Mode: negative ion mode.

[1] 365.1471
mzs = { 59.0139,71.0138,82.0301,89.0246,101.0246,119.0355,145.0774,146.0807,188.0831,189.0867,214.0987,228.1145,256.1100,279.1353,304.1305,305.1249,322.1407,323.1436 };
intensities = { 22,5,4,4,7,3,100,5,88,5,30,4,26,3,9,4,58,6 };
assignment = ["C2H3O2-","C3H3O2-","","C3H5O3-","C4H5O3-","","C9H9N2-","","C10H10N3O-","","C12H12N3O-","","C14H14N3O2-","","C15H18N3O4- (CH3NO2 lost)","","C15H20N3O5- (HNCO lost)",""]
Call: Tentative composition C16H21N4O6-. (p = 0.58). CE 27.5.

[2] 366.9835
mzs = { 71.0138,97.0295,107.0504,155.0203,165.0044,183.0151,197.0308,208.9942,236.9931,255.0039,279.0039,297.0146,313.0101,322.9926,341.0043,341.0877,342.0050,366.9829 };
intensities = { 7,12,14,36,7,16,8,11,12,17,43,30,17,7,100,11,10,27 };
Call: Low-mass fragments fit 107.0504 C7H7O-, 97.0295 C5H5O2-, 71.0138 C3H3O2-. No formula scored well. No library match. CE 27.5.

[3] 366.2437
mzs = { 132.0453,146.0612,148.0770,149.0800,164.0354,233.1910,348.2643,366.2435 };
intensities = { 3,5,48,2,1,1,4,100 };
assignment = ["C8H6NO- from *C(=O)NCc1ccccc1","C9H8NO- from *CC(=O)NCc1ccccc1","C9H10NO- from *CC(=O)NCc1ccccc1","","","","","C24H32NO2- (precursor)"]
Call: [M-H]- of C24H33NO2, probably N-benzyl-3-(3,5-ditert-butyl-4-hydroxyphenyl)propanamide, CC(C)(C)c1cc(CCC(=O)NCc2ccccc2)cc(C(C)(C)C)c1O. (p = 0.71). CE 27.5.
Chance of each structure for C24H33NO2 [M-H]-: N-benzyl-3-(3,5-ditert-butyl-4-hydroxyphenyl)propanamide, CC(C)(C)c1cc(CCC(=O)NCc2ccccc2)cc(C(C)(C)C)c1O 71% | not listed 29%
